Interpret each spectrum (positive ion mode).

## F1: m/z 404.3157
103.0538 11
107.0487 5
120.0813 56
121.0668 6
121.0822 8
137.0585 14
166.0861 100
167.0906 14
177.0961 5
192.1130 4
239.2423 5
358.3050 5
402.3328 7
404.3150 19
Best ion formula, uncertain: C25H42NO3+. A better scan would help confirm this. Estimated probability 0.82. Observed at 9.9 min.
Peaks:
  404.3150 precursor
  166.0861 C9H12NO2+
  120.0813 C8H10N+
  107.0487 C7H7O+
  103.0538 C8H7+

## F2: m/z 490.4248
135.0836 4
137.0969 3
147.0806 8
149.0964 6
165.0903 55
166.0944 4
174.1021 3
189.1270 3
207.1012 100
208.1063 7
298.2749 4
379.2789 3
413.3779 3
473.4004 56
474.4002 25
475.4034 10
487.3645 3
[M+NH4]+ of C31H52O3; probably alpha-TOCHOPHERYL ACETATE, CC(=O)Oc1c(C)c(C)c2c(c1C)CCC(C)(CCCC(C)CCCC(C)CCCC(C)C)O2 or a near isomer. Class: Prenol lipids. Estimated probability 0.79. Observed at 9.9 min.
Candidates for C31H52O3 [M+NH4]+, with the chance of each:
  alpha-TOCHOPHERYL ACETATE, CC(=O)Oc1c(C)c(C)c2c(c1C)CCC(C)(CCCC(C)CCCC(C)CCCC(C)C)O2 79%
  other 21%
Peaks:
  473.4004 C31H53O3+ (loss of NH3)
  207.1012 C12H15O3+
  165.0903 C10H13O2+
  149.0964 C10H13O+
  147.0806 C10H11O+

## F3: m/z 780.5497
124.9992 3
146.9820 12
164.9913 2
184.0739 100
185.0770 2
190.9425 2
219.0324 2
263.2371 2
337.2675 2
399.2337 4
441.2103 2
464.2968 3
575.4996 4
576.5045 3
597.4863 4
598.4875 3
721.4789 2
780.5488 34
Best ion formula, uncertain: C42H80NNaO8P+. Class: Glycerophospholipids. Estimated probability 0.62. Observed at 10.0 min.
Peaks:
  780.5488 precursor
  146.9820 C2H5NaO4P+

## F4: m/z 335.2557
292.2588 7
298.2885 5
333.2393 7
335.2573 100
Best ion formula, uncertain: C19H36NaO3+. Another ion of the same compound would help confirm this. Observed at 10.0 min.

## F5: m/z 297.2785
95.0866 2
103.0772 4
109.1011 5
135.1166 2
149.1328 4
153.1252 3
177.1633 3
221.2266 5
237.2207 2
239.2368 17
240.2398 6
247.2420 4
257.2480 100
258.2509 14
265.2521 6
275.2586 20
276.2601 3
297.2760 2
Tentatively the lipid FA 18:1 methyl ester (C19H36O2, [M+H]+). Estimated probability 0.64. Observed at 10.0 min.
Peaks:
  297.2760 precursor
  265.2521 C18H33O+ (loss of CH4O)
  257.2480 C16H33O2+ (loss of C3H4)
  247.2420 C18H31+ (loss of CH6O2)
  239.2368 C16H31O+ (loss of C3H6O)
  221.2266 C16H29+ (loss of C3H8O2)
  109.1011 C8H13+

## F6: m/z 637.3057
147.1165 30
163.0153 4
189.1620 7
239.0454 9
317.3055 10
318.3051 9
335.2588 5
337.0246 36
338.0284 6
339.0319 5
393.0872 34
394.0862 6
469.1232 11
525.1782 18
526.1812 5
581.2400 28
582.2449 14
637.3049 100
C33H51O8P2+; most likely C33H50O8P2 as [M+H]+. No structure assigned. Estimated probability 0.77. Observed at 9.8 min.
Candidates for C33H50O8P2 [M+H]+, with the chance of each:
  CC(C)(C)c1ccc(OP2(=O)OCC3(CO2)COP(=O)(Oc2ccc(C(C)(C)C)cc2C(C)(C)C)OC3)c(C(C)(C)C)c1 48%
  other 52%
Peaks:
  637.3049 precursor
  581.2400 C29H43O8P2+ (loss of C4H8)
  525.1782 C25H35O8P2+
  393.0872 C15H23O8P2+
  335.2588 C21H35O3+
  317.3055 C19H41O3+
  163.0153 C5H8O4P+
  147.1165 C11H15+

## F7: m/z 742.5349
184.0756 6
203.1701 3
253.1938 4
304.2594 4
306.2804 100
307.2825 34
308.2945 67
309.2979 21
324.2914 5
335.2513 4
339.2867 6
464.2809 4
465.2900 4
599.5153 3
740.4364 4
Best ion formula, uncertain: C41H77NO8P+. Class: Glycerophospholipids. Estimated probability 0.68. Observed at 9.9 min.
Candidates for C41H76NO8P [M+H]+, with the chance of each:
  LNAPE 18:1/N-18:2, CCCCCC=CCC=CCCCCCCCC(=O)NCCOP(=O)(O)OCC(O)COC(=O)CCCCCCCC=CCCCCCCCC 30%
  other 70%
Peaks:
  324.2914 C20H38NO2+
  308.2945 C20H38NO+
  306.2804 C20H36NO+
  184.0756 C12H10NO+

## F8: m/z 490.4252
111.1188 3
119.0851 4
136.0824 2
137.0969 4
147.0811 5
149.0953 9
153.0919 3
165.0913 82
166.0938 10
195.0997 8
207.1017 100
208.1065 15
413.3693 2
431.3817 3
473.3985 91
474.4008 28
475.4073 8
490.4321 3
[M+NH4]+ of C31H52O3; probably alpha-TOCHOPHERYL ACETATE, CC(=O)Oc1c(C)c(C)c2c(c1C)CCC(C)(CCCC(C)CCCC(C)CCCC(C)C)O2 or a near isomer. Class: Prenol lipids. Estimated probability 0.79. Observed at 10.0 min.
Candidates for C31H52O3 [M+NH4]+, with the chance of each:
  alpha-TOCHOPHERYL ACETATE, CC(=O)Oc1c(C)c(C)c2c(c1C)CCC(C)(CCCC(C)CCCC(C)CCCC(C)C)O2 79%
  other 21%
Peaks:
  473.3985 C31H53O3+ (loss of NH3)
  207.1017 C12H15O3+
  165.0913 C10H13O2+
  149.0953 C10H13O+
  147.0811 C10H11O+

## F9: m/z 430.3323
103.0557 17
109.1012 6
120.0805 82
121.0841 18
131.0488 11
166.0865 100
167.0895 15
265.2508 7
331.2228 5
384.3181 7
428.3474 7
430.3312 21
Tentatively the lipid FA 18:1 amide of phenylalanine (C27H43NO3, [M+H]+). Estimated probability 0.52. Observed at 10.0 min.
Peaks:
  430.3312 precursor
  265.2508 C18H33O+
  166.0865 C9H12NO2+
  131.0488 C9H7O+
  120.0805 C8H10N+
  109.1012 C8H13+

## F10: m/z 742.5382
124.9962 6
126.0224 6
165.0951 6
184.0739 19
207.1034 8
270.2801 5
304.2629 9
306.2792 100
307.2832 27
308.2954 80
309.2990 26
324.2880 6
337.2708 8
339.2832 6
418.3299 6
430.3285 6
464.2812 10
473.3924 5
Best ion formula, uncertain: C41H77NO8P+. Class: Glycerophospholipids. Estimated probability 0.68. Observed at 10.0 min.
Candidates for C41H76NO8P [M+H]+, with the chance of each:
  LNAPE 18:1/N-18:2, CCCCCC=CCC=CCCCCCCCC(=O)NCCOP(=O)(O)OCC(O)COC(=O)CCCCCCCC=CCCCCCCCC 30%
  other 70%
Peaks:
  418.3299 C26H44NO3+
  324.2880 C20H38NO2+
  308.2954 C20H38NO+
  306.2792 C20H36NO+
  304.2629 C20H34NO+
  270.2801 C17H36NO+
  184.0739 C5H15NO4P+

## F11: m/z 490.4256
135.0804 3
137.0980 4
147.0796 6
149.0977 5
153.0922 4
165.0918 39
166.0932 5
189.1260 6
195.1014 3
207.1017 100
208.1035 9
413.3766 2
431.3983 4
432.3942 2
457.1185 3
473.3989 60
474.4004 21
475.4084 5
[M+NH4]+ of C31H52O3; probably alpha-TOCHOPHERYL ACETATE, CC(=O)Oc1c(C)c(C)c2c(c1C)CCC(C)(CCCC(C)CCCC(C)CCCC(C)C)O2 or a near isomer. Class: Prenol lipids. Estimated probability 0.79. Observed at 10.1 min.
Candidates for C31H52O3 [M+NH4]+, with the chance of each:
  alpha-TOCHOPHERYL ACETATE, CC(=O)Oc1c(C)c(C)c2c(c1C)CCC(C)(CCCC(C)CCCC(C)CCCC(C)C)O2 79%
  other 21%
Peaks:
  473.3989 C31H53O3+ (loss of NH3)
  207.1017 C12H15O3+
  165.0918 C10H13O2+
  147.0796 C10H11O+

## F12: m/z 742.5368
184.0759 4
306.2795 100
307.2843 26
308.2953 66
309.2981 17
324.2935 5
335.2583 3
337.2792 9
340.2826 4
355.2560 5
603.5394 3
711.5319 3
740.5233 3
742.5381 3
Best ion formula, uncertain: C41H77NO8P+. Class: Glycerophospholipids. Estimated probability 0.68. Observed at 9.7 min.
Candidates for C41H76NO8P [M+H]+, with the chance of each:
  LNAPE 18:1/N-18:2, CCCCCC=CCC=CCCCCCCCC(=O)NCCOP(=O)(O)OCC(O)COC(=O)CCCCCCCC=CCCCCCCCC 30%
  other 70%
Peaks:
  742.5381 precursor
  340.2826 C20H38NO3+
  308.2953 C20H38NO+
  306.2795 C20H36NO+

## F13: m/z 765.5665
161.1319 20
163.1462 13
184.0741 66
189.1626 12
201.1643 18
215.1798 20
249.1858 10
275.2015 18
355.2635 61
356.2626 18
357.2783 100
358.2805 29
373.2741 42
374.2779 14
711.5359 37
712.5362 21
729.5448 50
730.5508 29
Mass differences fit 2 H2O to 729.5448, 3 H2O to 711.5359. Fragments with one fitting formula: 161.1319 C12H17+. No formula scored well. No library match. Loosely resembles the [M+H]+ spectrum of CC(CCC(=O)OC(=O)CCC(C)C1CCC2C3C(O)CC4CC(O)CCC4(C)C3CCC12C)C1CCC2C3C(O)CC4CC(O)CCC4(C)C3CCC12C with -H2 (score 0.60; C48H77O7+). Observed at 9.8 min.

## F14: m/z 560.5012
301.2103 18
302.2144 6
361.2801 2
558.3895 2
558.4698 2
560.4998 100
Composition C34H67NNaO3+; not identified further. Another ion of the same compound would help confirm this. Observed at 9.9 min.

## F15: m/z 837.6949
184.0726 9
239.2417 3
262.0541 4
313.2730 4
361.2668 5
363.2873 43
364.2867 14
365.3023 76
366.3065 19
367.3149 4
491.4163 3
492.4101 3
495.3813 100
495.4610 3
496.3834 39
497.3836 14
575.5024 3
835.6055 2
Best ion formula, uncertain: C54H93O6+. Another ion of the same compound would help confirm this. Observed at 10.0 min.

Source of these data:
Sample origin: Homo sapiens
Instrument: maXis
Study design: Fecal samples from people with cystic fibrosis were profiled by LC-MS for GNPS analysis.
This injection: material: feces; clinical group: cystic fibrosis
Dataset: CF Fecal study
Tags: cystic fibrosis, fecal
MassIVE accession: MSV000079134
